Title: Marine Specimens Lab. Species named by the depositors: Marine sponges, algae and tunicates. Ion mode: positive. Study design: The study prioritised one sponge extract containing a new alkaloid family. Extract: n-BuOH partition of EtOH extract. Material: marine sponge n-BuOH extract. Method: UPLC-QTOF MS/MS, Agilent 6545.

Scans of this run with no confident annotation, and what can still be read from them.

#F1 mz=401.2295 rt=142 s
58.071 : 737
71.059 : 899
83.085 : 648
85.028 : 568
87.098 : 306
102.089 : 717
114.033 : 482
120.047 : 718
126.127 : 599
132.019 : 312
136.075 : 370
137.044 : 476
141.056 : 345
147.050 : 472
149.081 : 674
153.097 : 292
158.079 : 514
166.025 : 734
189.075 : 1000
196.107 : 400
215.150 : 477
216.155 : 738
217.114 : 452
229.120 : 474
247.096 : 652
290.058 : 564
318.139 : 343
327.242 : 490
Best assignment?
Small ions: 126.127 C8H16N+, 83.085 C6H11+, 71.059 C3H7N2+. Formula: undetermined. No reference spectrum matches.

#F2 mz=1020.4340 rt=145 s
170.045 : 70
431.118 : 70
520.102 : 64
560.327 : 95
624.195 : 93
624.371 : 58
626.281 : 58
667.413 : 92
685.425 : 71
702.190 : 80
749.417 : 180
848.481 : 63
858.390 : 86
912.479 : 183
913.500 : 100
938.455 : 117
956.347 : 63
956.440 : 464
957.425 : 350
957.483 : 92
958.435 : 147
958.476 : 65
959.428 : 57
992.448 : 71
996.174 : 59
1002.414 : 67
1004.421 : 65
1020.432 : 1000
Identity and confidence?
Precursor loses CO to 992.448, C6H10O5 to 858.390. Formula: undetermined. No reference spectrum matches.

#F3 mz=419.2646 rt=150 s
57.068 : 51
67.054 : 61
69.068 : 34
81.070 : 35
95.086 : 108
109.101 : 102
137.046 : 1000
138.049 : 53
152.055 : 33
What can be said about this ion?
Small ions: 95.086 C7H11+, 67.054 C5H7+. Formula: undetermined. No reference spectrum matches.

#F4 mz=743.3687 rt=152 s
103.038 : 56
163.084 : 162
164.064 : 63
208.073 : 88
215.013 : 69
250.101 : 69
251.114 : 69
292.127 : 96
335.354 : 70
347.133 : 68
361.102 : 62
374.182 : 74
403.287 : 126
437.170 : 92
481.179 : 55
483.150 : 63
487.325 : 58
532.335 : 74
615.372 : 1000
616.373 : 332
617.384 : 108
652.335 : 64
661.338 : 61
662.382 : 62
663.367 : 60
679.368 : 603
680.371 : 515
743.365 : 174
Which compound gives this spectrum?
Small ions: 103.038 C4H7O3+. Formula: undetermined. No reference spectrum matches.

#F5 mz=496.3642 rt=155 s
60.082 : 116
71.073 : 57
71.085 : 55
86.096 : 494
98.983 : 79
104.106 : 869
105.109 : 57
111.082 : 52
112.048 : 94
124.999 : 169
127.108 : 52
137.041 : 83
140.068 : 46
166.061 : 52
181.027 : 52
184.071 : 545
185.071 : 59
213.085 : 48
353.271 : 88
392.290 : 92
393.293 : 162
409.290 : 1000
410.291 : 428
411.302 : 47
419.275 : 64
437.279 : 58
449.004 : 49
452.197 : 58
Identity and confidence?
Small ions: 111.082 C7H11O+, 104.106 C5H14NO+, 86.096 C5H12N+, 71.085 C5H11+, 60.082 C3H10N+. Formula: undetermined. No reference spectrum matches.

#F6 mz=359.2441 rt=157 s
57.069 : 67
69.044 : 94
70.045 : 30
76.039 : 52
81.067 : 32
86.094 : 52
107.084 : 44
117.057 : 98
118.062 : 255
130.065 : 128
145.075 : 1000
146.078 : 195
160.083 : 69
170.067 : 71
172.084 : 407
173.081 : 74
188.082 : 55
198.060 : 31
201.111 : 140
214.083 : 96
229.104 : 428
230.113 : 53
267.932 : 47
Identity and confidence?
Small ions: 76.039 C2H6NO2+, 69.044 C3H5N2+, 57.069 C4H9+. Formula: undetermined. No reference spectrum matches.

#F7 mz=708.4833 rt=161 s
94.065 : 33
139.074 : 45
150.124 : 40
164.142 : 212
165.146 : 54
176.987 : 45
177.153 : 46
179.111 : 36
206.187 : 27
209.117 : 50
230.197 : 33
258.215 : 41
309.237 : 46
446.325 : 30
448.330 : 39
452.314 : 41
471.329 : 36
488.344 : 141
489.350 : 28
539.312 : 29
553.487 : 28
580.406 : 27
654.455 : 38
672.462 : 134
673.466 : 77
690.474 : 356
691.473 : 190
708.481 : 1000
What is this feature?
Precursor loses H2O to 690.474, 2 H2O to 672.462, 3 H2O to 654.455. Small ions: 94.065 C6H8N+. Formula: undetermined. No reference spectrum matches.

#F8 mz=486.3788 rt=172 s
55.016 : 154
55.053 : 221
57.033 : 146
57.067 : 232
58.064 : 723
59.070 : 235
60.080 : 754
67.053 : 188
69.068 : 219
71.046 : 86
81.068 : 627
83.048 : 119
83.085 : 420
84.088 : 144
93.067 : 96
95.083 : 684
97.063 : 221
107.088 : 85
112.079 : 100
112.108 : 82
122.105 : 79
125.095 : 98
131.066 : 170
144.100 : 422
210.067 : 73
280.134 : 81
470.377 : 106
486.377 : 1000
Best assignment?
Ion formula probably C27H52NO6+. This scan alone may not settle the call.

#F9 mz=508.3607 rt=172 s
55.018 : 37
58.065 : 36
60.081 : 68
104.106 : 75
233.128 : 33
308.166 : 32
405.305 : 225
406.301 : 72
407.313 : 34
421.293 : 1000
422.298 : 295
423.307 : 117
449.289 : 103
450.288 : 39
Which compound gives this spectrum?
Ion formula probably C27H51NNaO6+.
Annotated peaks: 449.289 = C24H42NaO6+ loss of C3H9N; 104.106 = C5H14NO+; 60.081 = C3H10N+

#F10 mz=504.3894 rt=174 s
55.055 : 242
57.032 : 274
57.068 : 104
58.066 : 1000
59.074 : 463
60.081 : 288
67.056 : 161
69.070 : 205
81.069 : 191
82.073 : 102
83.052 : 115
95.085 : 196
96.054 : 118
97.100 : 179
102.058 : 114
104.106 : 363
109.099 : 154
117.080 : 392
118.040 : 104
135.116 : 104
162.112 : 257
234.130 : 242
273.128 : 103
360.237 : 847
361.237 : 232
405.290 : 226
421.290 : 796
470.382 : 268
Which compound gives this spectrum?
Ion formula probably C27H54NO7+. Another ion of the same compound would help confirm this.
Annotated peaks: 360.237 = C18H34NO6+ loss of C9H20O; 162.112 = C7H16NO3+; 135.116 = C10H15+; 104.106 = C5H14NO+; 97.100 = C7H13+; 95.085 = C7H11+; 81.069 = C6H9+; 69.070 = C5H9+; 60.081 = C3H10N+; 58.066 = C3H8N+; 57.032 = C3H5O+; 55.055 = C4H7+

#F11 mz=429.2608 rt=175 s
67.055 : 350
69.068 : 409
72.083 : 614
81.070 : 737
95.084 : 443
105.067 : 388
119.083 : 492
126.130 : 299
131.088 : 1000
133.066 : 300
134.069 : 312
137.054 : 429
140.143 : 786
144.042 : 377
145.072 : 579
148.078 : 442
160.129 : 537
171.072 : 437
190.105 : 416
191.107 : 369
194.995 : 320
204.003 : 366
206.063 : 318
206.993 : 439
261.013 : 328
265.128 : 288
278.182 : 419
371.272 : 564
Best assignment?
Small ions: 140.143 C9H18N+, 67.055 C5H7+. Formula: undetermined. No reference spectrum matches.

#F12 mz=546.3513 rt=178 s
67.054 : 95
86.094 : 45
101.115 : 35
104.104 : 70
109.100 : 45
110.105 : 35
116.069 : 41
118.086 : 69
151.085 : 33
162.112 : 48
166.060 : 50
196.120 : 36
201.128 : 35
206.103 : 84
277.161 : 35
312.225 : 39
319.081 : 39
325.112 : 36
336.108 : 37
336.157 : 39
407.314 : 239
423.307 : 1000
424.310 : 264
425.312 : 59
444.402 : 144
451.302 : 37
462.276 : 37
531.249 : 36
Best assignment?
Small ions: 118.086 C5H12NO2+. Candidate ion formulas, none certain: C26H54NNaO7P+ 0.43; C30H48N3O6+ 0.16. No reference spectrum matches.

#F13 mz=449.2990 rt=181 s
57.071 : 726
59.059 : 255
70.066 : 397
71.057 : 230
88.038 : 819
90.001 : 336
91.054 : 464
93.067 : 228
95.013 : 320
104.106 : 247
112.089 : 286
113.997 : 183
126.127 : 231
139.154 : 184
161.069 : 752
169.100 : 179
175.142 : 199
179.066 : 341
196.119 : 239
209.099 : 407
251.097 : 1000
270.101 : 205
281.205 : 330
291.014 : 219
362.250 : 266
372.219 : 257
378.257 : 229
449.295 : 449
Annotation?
Small ions: 126.127 C8H16N+, 104.106 C5H14NO+, 95.013 C5H3O2+, 88.038 C3H6NO2+, 70.066 C4H8N+, 59.059 C2H7N2+, 57.071 C4H9+. Formula: undetermined. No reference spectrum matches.

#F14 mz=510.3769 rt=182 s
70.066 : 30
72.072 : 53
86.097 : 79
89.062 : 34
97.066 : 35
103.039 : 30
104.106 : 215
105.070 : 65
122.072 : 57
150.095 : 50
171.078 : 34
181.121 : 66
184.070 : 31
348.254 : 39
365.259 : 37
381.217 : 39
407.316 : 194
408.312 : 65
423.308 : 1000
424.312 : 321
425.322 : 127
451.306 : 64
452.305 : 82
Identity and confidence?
Ion formula probably C29H52NO6+. This spectrum alone may not be enough to confirm it.
Annotated peaks: 451.306 = C26H43O6+ loss of C3H9N; 425.322 = C25H45O5+ loss of C4H7NO; 423.308 = C25H43O5+ loss of C4H9NO; 408.312 = C24H42NO4+ loss of C5H10O2; 407.316 = C25H43O4+ loss of C4H9NO2; 181.121 = C11H17O2+; 105.070 = C8H9+; 104.106 = C5H14NO+; 86.097 = C5H12N+

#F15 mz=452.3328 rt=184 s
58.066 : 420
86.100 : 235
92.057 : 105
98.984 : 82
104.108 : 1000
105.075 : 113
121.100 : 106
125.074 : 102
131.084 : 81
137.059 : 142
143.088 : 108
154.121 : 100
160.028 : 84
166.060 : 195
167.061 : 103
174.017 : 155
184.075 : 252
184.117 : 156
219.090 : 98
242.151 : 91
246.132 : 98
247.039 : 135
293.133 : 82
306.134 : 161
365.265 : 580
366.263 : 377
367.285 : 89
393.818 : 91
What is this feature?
Small ions: 104.108 C5H14NO+, 58.066 C3H8N+. Formula: undetermined. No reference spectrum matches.

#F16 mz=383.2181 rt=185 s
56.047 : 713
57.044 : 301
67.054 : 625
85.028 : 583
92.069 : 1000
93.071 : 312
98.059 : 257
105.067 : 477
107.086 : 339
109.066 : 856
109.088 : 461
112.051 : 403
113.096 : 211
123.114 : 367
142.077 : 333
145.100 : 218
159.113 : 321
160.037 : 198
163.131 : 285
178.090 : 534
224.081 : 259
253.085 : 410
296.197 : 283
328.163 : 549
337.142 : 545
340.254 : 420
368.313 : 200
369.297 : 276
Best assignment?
Small ions: 163.131 C8H19O3+, 107.086 C8H11+, 92.069 C3H10NO2+, 57.044 C2H5N2+. Formula: undetermined. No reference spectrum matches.

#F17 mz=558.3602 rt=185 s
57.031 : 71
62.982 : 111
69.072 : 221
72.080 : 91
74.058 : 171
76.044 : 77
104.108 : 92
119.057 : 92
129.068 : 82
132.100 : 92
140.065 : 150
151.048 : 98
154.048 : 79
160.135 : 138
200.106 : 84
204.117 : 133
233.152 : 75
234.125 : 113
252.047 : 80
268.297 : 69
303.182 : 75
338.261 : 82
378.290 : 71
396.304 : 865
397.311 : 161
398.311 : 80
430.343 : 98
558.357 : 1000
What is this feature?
Small ions: 104.108 C5H14NO+, 72.080 C4H10N+. Formula: undetermined. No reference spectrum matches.

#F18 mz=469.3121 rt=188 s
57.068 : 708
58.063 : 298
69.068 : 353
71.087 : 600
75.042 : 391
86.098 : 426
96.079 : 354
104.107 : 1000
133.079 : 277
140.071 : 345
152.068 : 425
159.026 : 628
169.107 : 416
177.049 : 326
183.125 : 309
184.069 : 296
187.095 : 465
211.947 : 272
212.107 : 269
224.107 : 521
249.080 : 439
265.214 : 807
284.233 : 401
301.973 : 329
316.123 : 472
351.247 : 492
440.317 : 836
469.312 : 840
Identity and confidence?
Small ions: 104.107 C5H14NO+, 86.098 C5H12N+, 71.087 C5H11+. Formula: undetermined. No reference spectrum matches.

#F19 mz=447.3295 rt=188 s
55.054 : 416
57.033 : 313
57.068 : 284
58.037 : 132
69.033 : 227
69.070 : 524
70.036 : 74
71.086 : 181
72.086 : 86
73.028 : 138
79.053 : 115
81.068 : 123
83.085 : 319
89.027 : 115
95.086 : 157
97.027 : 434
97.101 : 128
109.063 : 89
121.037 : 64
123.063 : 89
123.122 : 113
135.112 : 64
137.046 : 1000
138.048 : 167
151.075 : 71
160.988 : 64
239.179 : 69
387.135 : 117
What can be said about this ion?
Small ions: 97.101 C7H13+, 95.086 C7H11+, 83.085 C6H11+, 73.028 C3H5O2+, 71.086 C5H11+, 69.070 C5H9+, 57.033 C3H5O+, 55.054 C4H7+. Formula: undetermined. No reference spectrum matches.
